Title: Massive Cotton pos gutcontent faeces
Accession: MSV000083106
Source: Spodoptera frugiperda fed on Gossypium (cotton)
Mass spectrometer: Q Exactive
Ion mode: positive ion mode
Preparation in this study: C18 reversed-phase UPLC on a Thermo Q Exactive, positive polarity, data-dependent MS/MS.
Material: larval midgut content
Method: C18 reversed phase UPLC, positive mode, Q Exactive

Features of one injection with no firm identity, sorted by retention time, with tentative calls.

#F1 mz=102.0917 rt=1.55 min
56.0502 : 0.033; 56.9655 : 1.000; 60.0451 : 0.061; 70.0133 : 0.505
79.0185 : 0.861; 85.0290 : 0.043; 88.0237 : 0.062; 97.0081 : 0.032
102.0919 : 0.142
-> Ion formula C5H12NO+; adduct and structure open. This ion alone may not settle the call. Some main peaks are unassigned, so the spectrum may be mixed.

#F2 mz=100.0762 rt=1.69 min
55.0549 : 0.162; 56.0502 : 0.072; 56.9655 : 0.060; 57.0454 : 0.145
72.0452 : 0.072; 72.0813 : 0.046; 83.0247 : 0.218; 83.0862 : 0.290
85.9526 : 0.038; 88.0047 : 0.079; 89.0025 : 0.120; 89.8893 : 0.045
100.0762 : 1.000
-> Precursor loses CO to 72.0813, C2H4 to 72.0452, CH3NO to 55.0549. By mass alone: 72.0813 C4H10N+, 55.0549 C4H7+.

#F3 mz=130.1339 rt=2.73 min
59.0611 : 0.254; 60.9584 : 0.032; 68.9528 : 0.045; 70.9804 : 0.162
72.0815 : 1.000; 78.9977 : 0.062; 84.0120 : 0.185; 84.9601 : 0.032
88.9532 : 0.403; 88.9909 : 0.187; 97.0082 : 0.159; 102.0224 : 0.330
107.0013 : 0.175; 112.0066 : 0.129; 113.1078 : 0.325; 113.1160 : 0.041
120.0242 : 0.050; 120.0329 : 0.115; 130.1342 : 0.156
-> C6H16N3+; most likely C6H15N3 as [M+H]+. No structure assigned.

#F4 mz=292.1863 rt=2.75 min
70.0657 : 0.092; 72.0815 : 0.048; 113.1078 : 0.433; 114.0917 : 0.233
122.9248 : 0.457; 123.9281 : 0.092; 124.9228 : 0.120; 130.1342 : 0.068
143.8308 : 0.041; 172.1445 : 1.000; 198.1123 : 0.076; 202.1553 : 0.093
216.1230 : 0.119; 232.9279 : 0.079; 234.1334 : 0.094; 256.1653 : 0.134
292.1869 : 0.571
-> Precursor loses 2 H2O to 256.1653. By mass alone: 172.1445 C8H18N3O+, 130.1342 C6H16N3+, 114.0917 C6H12NO+, 113.1078 C6H13N2+, 70.0657 C4H8N+.

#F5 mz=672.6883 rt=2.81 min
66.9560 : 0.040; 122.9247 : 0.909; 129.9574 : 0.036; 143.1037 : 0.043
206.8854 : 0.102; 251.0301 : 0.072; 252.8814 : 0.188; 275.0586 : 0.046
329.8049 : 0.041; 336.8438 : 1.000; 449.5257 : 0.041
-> Reads as inorganic or metal-containing ion. Confidence 0.80.

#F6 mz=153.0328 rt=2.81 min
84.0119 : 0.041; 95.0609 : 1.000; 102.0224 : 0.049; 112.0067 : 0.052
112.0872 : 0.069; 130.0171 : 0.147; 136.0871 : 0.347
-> Unassigned.

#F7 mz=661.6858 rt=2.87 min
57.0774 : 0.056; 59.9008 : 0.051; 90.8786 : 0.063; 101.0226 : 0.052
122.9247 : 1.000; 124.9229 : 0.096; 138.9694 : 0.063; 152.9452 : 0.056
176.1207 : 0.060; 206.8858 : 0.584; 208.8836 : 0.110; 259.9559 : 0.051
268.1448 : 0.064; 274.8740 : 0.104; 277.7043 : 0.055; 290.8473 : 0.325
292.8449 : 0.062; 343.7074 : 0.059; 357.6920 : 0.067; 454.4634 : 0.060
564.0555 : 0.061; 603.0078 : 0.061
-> Reads as inorganic or metal-containing ion. Confidence 0.65.

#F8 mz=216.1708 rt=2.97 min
70.0657 : 0.038; 72.0813 : 0.187 [C4H10N+]; 84.0814 : 0.060 [C5H10N+]; 97.0766 : 0.080 [C5H9N2+]
113.1077 : 1.000 [C6H13N2+]; 114.1029 : 0.790 [C5H12N3+]; 114.1281 : 0.186 [C7H16N+]; 127.1233 : 0.127 [C7H15N2+ loss of C3H7NO2]
139.0865 : 0.106 [C7H11N2O+ loss of C3H11NO]; 153.1024 : 0.166 [C8H13N2O+ loss of C2H9NO]; 155.1296 : 0.095; 157.0972 : 0.076 [C7H13N2O2+ loss of C3H9N]
172.1557 : 0.103; 181.1085 : 0.242; 198.1350 : 0.437; 198.1602 : 0.332 [C10H20N3O+ loss of H2O]
199.1186 : 0.038; 199.1440 : 0.050 [C10H19N2O2+ loss of NH3]; 216.1708 : 0.075 [precursor]
-> Tentative composition C10H22N3O2+. Confidence 0.58.

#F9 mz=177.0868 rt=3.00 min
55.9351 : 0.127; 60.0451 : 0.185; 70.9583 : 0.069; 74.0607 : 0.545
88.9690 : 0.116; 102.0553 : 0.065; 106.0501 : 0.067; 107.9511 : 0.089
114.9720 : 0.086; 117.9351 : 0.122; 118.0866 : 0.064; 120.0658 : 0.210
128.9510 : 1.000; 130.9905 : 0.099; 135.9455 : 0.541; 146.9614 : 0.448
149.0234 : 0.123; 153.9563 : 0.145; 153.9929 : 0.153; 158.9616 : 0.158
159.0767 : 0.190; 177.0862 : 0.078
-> Ion formula C6H13N2O4+; adduct and structure open. Some main peaks are unassigned, so the spectrum may be mixed.

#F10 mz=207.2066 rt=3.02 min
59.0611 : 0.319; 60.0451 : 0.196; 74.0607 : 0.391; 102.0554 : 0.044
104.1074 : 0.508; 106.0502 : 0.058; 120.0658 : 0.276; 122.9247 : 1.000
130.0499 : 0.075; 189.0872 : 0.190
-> The ion at 104.1074 would be the monomer if this is a proton-bound dimer. By mass alone: 104.1074 C5H14NO+.

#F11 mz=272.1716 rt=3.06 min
70.0657 : 0.233 [C4H8N+]; 74.0605 : 0.043 [C3H8NO+]; 100.9911 : 0.036; 112.0874 : 0.051 [C5H10N3+]
116.0712 : 0.086 [C5H10NO2+]; 121.1024 : 0.038; 151.0483 : 0.073; 157.1084 : 0.072 [C6H13N4O+]
158.0927 : 0.044 [C6H12N3O2+]; 175.1188 : 0.239 [C6H15N4O2+ loss of C5H7NO]; 177.9974 : 0.038; 195.1128 : 0.038 [C10H15N2O2+ loss of CH7N3O]
213.1237 : 0.111 [C10H17N2O3+ loss of CH5N3]; 218.9503 : 0.038; 254.1607 : 0.070; 255.1448 : 0.121
272.1716 : 1.000 [precursor]
-> Tentatively Prolylarginine, N=C(N)NCCCC(NC(=O)C1CCCN1)C(=O)O or a related isomer (C11H21N5O3, [M+H]+). Class: Carboxylic acids and derivatives. Confidence 0.59.
Structure candidates for C11H21N5O3 [M+H]+, most likely first: Prolylarginine, N=C(N)NCCCC(NC(=O)C1CCCN1)C(=O)O 0.59; something else 0.41

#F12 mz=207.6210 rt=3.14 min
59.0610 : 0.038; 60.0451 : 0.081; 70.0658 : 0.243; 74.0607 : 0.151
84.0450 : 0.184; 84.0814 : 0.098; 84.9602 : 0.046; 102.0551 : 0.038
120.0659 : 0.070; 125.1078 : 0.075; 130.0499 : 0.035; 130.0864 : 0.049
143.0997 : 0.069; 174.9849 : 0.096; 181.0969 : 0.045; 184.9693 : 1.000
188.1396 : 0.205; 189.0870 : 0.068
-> No annotation.

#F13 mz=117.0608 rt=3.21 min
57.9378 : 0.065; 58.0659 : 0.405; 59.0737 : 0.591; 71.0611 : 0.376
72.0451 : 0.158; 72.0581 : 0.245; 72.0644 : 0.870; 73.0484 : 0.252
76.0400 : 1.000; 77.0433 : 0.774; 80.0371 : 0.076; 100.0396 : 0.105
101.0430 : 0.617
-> Unassigned.

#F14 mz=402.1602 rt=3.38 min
60.0451 : 0.035; 70.0658 : 0.035; 84.0450 : 0.038; 84.0813 : 0.083 [C5H10N+]
86.0969 : 0.087 [C5H12N+]; 88.0399 : 0.251 [C3H6NO2+]; 102.0554 : 0.092 [C4H8NO2+]; 104.1072 : 0.048 [C5H14NO+]
106.0502 : 0.165 [C3H8NO3+]; 130.0500 : 0.164 [C5H8NO3+]; 148.0605 : 1.000 [C5H10NO4+]; 175.1188 : 0.064
184.0732 : 0.201 [C9H12O4+•]; 200.1391 : 0.031; 231.0758 : 0.077; 266.1862 : 0.044
301.2231 : 0.043; 385.2461 : 0.040
-> Tentative composition C14H28NO12+. This ion alone may not settle the call. Confidence 0.60.

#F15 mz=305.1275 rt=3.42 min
85.0766 : 0.136 [C4H9N2+]; 90.0378 : 0.031; 112.0396 : 0.054 [C5H6NO2+]; 118.0866 : 0.193 [C5H12NO2+]
129.0660 : 0.194 [C5H9N2O2+]; 131.0641 : 0.045 [C5H11N2S+]; 160.0432 : 0.035; 163.0536 : 0.044 [C5H11N2O2S+]
175.0535 : 0.038; 177.0693 : 1.000 [C6H13N2O2S+]; 288.1014 : 0.152 [C11H18N3O4S+ loss of NH3]
-> C11H21N4O4S+; most likely C11H20N4O4S as [M+H]+. No structure assigned. Class: Carboxylic acids and derivatives. Confidence 0.74.
